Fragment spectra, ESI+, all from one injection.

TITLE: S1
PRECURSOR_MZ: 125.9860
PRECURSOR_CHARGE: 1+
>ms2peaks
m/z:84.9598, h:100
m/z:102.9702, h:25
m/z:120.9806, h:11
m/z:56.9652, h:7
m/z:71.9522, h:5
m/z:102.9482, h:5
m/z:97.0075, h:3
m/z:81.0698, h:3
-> Likely calcium adduct ion: CaC3H4NO2+. (p = 0.65). RT = 139 s

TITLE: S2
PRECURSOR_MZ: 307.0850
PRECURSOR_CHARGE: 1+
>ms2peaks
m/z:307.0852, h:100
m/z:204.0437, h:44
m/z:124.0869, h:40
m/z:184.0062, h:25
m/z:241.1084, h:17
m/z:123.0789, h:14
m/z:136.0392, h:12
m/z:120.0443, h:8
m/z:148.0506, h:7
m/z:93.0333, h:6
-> Likely Cc1cc(C)nc(NS(=O)(=O)c2ccc(NC=O)cc2)n1 (C13H14N4O3S, [M+H]+). Class: Benzene and substituted derivatives. (p = 0.73). RT = 140 s.
Peaks:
93.0333 = C6H5O+
120.0443 = C7H6NO+
123.0789 = C6H9N3+•
124.0869 = C6H10N3+
136.0392 = C7H6NO2+
148.0506 = C7H6N3O+
184.0062 = C7H6NO3S+
204.0437 = C6H10N3O3S+
241.1084 = C13H13N4O+ loss of H2O2S
307.0852 = C13H15N4O3S+ precursor
Chance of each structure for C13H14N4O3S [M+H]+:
Cc1cc(C)nc(NS(=O)(=O)c2ccc(NC=O)cc2)n1, p=0.73
none of these, p=0.27

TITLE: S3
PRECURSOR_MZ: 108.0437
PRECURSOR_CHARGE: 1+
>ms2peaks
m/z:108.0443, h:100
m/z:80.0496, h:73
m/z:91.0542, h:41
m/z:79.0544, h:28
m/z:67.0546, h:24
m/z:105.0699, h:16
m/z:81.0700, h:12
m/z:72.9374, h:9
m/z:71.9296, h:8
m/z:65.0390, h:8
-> Ion formula C6H6NO+; adduct and structure open. RT = 142 s

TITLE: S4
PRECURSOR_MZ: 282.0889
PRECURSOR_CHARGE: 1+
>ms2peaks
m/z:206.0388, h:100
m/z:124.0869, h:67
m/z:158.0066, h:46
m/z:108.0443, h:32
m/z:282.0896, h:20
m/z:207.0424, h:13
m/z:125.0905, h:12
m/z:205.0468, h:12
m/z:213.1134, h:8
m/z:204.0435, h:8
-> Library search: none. No formula scored well. By mass alone: 124.0869 C6H10N3+, 108.0443 C6H6NO+. RT = 143 s

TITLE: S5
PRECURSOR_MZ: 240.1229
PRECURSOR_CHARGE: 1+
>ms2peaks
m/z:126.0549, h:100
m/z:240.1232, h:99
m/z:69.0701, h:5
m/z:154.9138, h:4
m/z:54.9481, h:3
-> Ion formula probably C12H18NO4+. (p = 0.81). RT = 143 s.
Peaks:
69.0701 = C5H9+
126.0549 = C6H8NO2+
240.1232 = C12H18NO4+ precursor
Chance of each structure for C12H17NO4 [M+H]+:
CCC(C)C(C(=O)O)n1ccc(=O)c(O)c1C, p=0.12
2-(3-hydroxy-2-methyl-4-oxo-1-pyridinyl)hexanoic acid, CCCCC(C(=O)O)n1ccc(=O)c(O)c1C, p=0.04
none of these, p=0.84

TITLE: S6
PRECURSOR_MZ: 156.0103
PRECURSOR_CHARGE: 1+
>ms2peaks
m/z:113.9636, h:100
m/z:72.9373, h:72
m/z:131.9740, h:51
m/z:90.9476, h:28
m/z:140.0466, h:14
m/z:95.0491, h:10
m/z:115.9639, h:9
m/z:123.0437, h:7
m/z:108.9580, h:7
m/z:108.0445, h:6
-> Likely iron adduct ion: FeC5H10NO+. (p = 0.97). RT = 144 s

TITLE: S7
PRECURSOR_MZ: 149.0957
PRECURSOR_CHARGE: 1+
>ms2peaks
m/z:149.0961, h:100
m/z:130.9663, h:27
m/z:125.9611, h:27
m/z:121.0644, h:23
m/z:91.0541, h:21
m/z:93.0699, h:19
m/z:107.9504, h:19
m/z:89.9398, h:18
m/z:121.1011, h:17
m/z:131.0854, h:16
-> Ion formula C10H13O+; adduct and structure open. (p = 1.00). RT = 146 s.
Peaks:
91.0541 = C7H7+ loss of C3H6O
93.0699 = C7H9+ loss of C3H4O
121.0644 = C8H9O+ loss of C2H4
121.1011 = C9H13+ loss of CO
131.0854 = C10H11+ loss of H2O
149.0961 = C10H13O+ precursor

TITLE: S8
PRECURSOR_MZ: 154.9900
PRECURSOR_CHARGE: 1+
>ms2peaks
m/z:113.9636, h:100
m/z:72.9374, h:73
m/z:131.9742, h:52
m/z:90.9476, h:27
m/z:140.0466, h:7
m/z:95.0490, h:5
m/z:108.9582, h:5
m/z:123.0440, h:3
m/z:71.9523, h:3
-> Reads as inorganic or metal-containing ion. (p = 0.80). RT = 147 s

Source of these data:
Organism: Homo sapiens
Instrument: Q Exactive
Preparation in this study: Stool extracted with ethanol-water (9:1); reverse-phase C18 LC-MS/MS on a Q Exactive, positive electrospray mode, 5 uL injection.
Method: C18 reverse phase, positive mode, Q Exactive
Treatment: sleep restriction/sleep loss
Time: visit 1
Material: stool
Extract: ethanol-water (9:1)
Project: ONR Primary - Stool
Keywords: metabolomics, GNPS, Humans, Sleep
